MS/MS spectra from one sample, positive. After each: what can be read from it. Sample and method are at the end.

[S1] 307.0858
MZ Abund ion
92.0505 2966
120.0448 4282 C7H6NO+
123.0787 4468 C6H9N3+•
124.0863 10000 C6H10N3+
184.0059 4490 C7H6NO3S+
186.0316 3667 C11H6O3+•
204.0432 8389 C6H10N3O3S+
213.1129 2686 C12H13N4+ loss of CH2O3S
241.1079 5825 C13H13N4O+ loss of H2O2S
307.0869 5586 precursor
Interpretation: Tentatively Cc1cc(C)nc(NS(=O)(=O)c2ccc(NC=O)cc2)n1 (C13H14N4O3S, [M+H]+). Eluted at 156 s.
Chance of each structure for C13H14N4O3S [M+H]+: Cc1cc(C)nc(NS(=O)(=O)c2ccc(NC=O)cc2)n1: 69%; not listed: 31%

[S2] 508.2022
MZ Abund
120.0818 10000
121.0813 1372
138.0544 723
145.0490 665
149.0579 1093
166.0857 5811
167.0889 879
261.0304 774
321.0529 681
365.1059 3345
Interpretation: Best ion formula, uncertain: C21H34NO13+. This ion alone may not settle the call. Eluted at 31 s.

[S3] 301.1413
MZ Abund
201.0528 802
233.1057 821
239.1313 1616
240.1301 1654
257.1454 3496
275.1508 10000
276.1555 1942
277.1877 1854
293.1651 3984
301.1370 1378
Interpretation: Ion formula C16H22NaO4+; adduct and structure open. This ion alone may not settle the call. Some main peaks are unassigned, so the spectrum may be mixed. Eluted at 418 s.

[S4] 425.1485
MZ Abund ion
108.0447 3816 C6H6NO+
124.0865 1863 C6H10N3+
156.0112 3789 C6H6NO2S+
186.0345 5786
204.0426 10000
238.1047 2839 C10H14N4O3+•
254.1018 2023 C12H16NO5+
302.0713 4277 C15H14N2O3S+•
371.0699 1837
425.1497 7617 precursor
Interpretation: Best ion formula, uncertain: C18H25N4O6S+. A better scan would help confirm this. Eluted at 156 s.
Chance of each structure for C18H24N4O6S [M+H]+: Cc1cc(C)nc(NS(=O)(=O)c2ccc(NC3OC(C)C(O)C(O)C3O)cc2)n1 (in silico): 10%; not listed: 90%

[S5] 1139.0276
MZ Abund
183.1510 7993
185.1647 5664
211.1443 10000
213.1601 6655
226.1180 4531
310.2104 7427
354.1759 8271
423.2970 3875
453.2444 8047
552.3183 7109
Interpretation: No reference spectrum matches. No formula scored well. Eluted at 278 s.

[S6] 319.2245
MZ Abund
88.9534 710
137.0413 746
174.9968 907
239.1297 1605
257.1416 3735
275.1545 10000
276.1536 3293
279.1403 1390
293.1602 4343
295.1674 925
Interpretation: Ion formula C18H32NaO3+; adduct and structure open. This ion alone may not settle the call. Some main peaks are unassigned, so the spectrum may be mixed. Eluted at 420 s.

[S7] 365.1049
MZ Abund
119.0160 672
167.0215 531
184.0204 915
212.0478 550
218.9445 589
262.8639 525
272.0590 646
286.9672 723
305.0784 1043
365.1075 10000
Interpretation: Ion formula C12H22NaO11+; adduct and structure open. A better scan would help confirm this. Eluted at 48 s.

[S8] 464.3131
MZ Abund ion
95.0824 744
206.9040 777
287.1523 659
292.3008 10000 C20H38N+
293.3167 1863
310.3103 1383 C20H40NO+
370.8961 797
387.1885 895
388.8964 665
390.2391 659 C19H37NO5P+ loss of C4H10O
Interpretation: C23H47NO6P+; most likely C23H46NO6P as [M+H]+. No structure assigned. Eluted at 409 s.

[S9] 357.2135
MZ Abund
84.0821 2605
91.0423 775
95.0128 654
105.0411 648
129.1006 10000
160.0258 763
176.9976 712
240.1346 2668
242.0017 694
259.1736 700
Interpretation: Best ion formula, uncertain: C16H29N4O5+. A better scan would help confirm this. Eluted at 39 s.

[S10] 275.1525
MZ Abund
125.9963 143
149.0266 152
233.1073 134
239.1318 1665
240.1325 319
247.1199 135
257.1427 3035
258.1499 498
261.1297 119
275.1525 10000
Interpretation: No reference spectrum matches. No formula scored well. Losses from the precursor: H2O to 257.1427, 2 H2O to 239.1318. Eluted at 417 s.

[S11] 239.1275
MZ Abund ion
77.0392 741 C6H5+
105.0336 10000 C7H5O+
106.0385 1021
131.0005 788
141.1162 532
163.0730 1107
167.0291 477
186.9691 457
190.9637 571
191.0689 481
Interpretation: C13H19O4+; most likely C13H18O4 as [M+H]+. No structure assigned. A better scan would help confirm this. Eluted at 272 s.
Chance of each structure for C13H18O4 [M+H]+: 1-(2-hydroxypropoxy)propan-2-yl benzoate, CC(O)COCC(C)OC(=O)c1ccccc1: 6%; 2-(2-hydroxypropoxy)propyl benzoate, CC(O)COC(C)COC(=O)c1ccccc1: 5%; 3-(3-hydroxypropoxy)propyl benzoate, O=C(OCCCOCCCO)c1ccccc1: 4%; not listed: 85%

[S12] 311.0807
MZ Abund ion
92.0504 895 C6H6N+ (*c1ccc(N)cc1)
108.0449 4006 C6H6NO+
154.0613 1573 C6H8N3O2+ (*Nc1cc(OC)nc(OC)n1)
155.0680 728
156.0110 2502 C6H6NO2S+ (*S(=O)(=O)c1ccc(N)cc1)
156.0765 10000 C6H10N3O2+ (*Nc1cc(OC)nc(OC)n1)
173.0586 1294 C9H7N3O+•
218.0233 1192 C6H8N3O4S+ (*S(=O)(=O)Nc1cc(OC)nc(OC)n1)
245.1036 1372 C12H13N4O2+ loss of H2O2S
311.0812 1361 precursor
Interpretation: [M+H]+ of C12H14N4O4S, probably Sulfadimethoxine, COc1cc(NS(=O)(=O)c2ccc(N)cc2)nc(OC)n1. Eluted at 231 s.
Chance of each structure for C12H14N4O4S [M+H]+: Sulfadimethoxine, COc1cc(NS(=O)(=O)c2ccc(N)cc2)nc(OC)n1: 79%; sulphamoprine, COc1cc(OC)nc(NS(=O)(=O)c2ccc(N)cc2)n1: 9%; Sulfadoxine, COc1ncnc(NS(=O)(=O)c2ccc(N)cc2)c1OC: 5%; not listed: 7%

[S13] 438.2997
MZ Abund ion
123.0231 809
177.0329 708
241.1009 809
266.2831 10000 C18H36N+
277.0911 701
284.2952 1652 C18H38NO+
294.9608 1018
364.2540 1153
391.1687 816
420.2898 1086
Interpretation: Tentatively the lipid LPE O-16:1 (C21H44NO6P, [M+H]+). A better scan would help confirm this. Eluted at 399 s.

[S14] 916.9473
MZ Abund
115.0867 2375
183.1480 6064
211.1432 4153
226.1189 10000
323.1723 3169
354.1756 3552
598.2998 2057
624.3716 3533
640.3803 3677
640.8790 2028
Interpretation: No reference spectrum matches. No formula scored well. By mass alone: 115.0867 C5H11N2O+. Eluted at 310 s.

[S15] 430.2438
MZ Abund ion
81.0727 850
86.0623 473
99.0499 717
115.0373 1732
159.0681 1278 C10H9NO+•
216.1229 10000 C10H18NO4+
217.1273 1396
217.9939 436 C6H4NO8+
278.9127 454
430.2455 728 precursor
Interpretation: Best ion formula, uncertain: C21H36NO8+. Eluted at 206 s.

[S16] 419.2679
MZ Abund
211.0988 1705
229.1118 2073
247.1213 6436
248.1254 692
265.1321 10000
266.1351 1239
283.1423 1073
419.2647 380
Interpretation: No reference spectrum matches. Candidate ion formulas, none certain: C19H39N4O4S+ 0.27. Eluted at 367 s.

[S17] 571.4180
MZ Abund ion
184.0750 2800
185.0762 720
239.1335 1119
297.2030 10000 C15H30NaO4+
298.2068 1129
299.1675 693
335.8937 672
353.1983 615
367.1742 672
444.9558 599
Interpretation: Ion formula C30H60NaO8+; adduct and structure open. A better scan would help confirm this. Eluted at 383 s.

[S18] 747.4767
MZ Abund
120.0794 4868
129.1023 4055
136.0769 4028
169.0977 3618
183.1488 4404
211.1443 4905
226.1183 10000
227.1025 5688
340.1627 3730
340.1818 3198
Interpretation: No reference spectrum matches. No formula scored well. By mass alone: 129.1023 C6H13N2O+. Eluted at 282 s.

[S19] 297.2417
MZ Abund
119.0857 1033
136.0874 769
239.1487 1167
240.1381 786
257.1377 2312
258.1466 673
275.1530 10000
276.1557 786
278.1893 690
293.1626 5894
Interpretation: Ion formula C18H33O3+; adduct and structure open. A better scan would help confirm this. Some main peaks are unassigned, so the spectrum may be mixed. Eluted at 419 s.

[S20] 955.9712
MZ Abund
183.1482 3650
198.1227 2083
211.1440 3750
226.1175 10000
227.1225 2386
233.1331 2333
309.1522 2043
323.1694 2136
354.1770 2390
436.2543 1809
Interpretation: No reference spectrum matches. No formula scored well. Eluted at 301 s.

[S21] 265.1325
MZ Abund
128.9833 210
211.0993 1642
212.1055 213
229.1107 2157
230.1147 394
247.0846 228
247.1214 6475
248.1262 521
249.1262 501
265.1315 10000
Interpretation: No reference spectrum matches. No formula scored well. Losses from the precursor: H2O to 247.1214, 2 H2O to 229.1107. Eluted at 367 s.

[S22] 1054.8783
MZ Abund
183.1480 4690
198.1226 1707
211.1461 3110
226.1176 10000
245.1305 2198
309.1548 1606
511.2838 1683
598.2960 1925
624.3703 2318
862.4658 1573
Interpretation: Best ion formula, uncertain: C69H116NO6+. Some main peaks are unassigned, so the spectrum may be mixed. Eluted at 304 s.

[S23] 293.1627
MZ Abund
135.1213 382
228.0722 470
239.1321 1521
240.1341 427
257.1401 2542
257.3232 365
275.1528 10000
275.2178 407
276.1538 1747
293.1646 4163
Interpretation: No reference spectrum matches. Candidate ion formulas, none certain: C13H26ClN2O3+ 0.15. Losses from the precursor: H2O to 275.1528, 3 H2O to 239.1321. Eluted at 420 s.

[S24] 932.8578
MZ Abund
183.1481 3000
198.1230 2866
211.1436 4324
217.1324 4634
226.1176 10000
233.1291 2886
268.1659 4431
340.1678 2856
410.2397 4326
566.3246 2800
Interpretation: Best ion formula, uncertain: C59H114NO6+. A better scan would help confirm this. Some main peaks are unassigned, so the spectrum may be mixed. Eluted at 293 s.

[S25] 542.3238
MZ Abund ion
86.0959 1122 C5H12N+
121.0993 1047
146.9824 5269 C2H5NaO4P+
164.9892 1605
184.0714 10000
337.2723 8706
338.2784 2095
359.2567 1082
473.1992 886
483.2450 7319
Interpretation: Best ion formula, uncertain: C26H50NNaO7P+. Eluted at 374 s.

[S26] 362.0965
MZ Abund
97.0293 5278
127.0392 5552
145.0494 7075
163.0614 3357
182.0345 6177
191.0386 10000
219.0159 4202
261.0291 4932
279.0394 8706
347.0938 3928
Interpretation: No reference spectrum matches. No formula scored well. Losses from the precursor: C6H12O6 to 182.0345. By mass alone: 127.0392 C6H7O3+. Eluted at 20 s.

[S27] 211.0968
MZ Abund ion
77.0391 302
105.0332 10000 C7H5O+ benzoyl
106.0372 1332
149.0618 4343
150.0648 611
Interpretation: [M+H]+ of C11H14O4, probably 2-(2-Hydroxyethoxy)ethyl benzoate, O=C(OCCOCCO)c1ccccc1. A better scan would help confirm this. Eluted at 222 s.
Chance of each structure for C11H14O4 [M+H]+: 2-(2-Hydroxyethoxy)ethyl benzoate, O=C(OCCOCCO)c1ccccc1: 71%; not listed: 29%

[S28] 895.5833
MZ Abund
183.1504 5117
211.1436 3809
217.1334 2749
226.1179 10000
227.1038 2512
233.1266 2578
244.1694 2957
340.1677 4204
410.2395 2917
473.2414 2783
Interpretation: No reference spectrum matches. No formula scored well. Eluted at 292 s.

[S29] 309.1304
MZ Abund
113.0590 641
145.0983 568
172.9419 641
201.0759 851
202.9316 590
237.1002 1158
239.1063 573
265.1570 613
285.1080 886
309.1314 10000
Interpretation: Ion formula C14H22NaO6+; adduct and structure open. This ion alone may not settle the call. Eluted at 309 s.

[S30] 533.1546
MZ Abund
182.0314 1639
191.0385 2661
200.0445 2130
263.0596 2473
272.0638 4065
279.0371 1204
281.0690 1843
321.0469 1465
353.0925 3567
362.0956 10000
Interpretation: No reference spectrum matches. Candidate ion formulas, none certain: C20H29N4O11S+ 0.14. Losses from the precursor: C6H12O6 to 353.0925. Eluted at 20 s.

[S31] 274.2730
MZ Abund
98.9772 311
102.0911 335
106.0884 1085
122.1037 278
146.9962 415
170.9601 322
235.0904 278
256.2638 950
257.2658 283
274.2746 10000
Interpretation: Ion formula C16H36NO2+; adduct and structure open. A better scan would help confirm this. Eluted at 318 s.

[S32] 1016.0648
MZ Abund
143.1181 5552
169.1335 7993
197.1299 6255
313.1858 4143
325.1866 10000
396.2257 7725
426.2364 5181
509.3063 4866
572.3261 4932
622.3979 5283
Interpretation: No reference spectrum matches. No formula scored well. By mass alone: 143.1181 C7H15N2O+. Eluted at 274 s.

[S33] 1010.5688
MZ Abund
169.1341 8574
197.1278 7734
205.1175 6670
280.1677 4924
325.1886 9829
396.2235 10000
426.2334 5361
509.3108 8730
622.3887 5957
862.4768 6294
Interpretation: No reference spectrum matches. No formula scored well. By mass alone: 169.1341 C9H17N2O+. Eluted at 275 s.

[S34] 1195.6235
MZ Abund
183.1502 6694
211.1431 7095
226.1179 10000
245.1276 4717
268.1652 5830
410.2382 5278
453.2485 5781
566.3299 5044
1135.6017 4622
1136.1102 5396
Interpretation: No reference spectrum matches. No formula scored well. Losses from the precursor: C2H4O2 to 1135.6017. Eluted at 283 s.

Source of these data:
Sample origin: Homo sapiens
MS platform: maXis
Study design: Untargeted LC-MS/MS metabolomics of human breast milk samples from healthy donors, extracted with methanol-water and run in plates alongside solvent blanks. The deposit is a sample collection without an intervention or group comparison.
Extract: methanol-water (4:1)
Material: breast milk
Clinical group: healthy
Method: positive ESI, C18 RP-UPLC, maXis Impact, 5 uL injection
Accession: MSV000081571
